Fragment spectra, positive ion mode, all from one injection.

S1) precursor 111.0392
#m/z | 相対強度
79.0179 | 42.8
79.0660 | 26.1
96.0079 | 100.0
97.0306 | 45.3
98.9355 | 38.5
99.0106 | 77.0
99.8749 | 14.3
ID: No annotation. Observed at 206 s.

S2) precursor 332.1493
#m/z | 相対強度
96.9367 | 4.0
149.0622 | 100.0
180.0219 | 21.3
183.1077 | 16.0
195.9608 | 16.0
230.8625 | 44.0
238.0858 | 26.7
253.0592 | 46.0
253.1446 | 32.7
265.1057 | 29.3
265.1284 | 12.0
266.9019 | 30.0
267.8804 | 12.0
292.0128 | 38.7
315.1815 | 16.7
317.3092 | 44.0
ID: Best ion formula, uncertain: C18H22NO5+. A better scan would help confirm this. Some main peaks are unassigned, so the spectrum may be mixed. Observed at 210 s.

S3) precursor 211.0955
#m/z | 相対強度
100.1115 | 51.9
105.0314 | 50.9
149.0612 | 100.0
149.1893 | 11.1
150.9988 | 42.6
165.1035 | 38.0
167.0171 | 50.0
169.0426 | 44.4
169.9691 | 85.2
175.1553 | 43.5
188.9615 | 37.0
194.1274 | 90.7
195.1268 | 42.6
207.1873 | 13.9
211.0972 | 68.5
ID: Best ion formula, uncertain: C11H15O4+. A better scan would help confirm this. Some main peaks are unassigned, so the spectrum may be mixed. Observed at 228 s.

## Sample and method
Species named by the depositors: Homo sapiens
Acquired on: maXis
Preparation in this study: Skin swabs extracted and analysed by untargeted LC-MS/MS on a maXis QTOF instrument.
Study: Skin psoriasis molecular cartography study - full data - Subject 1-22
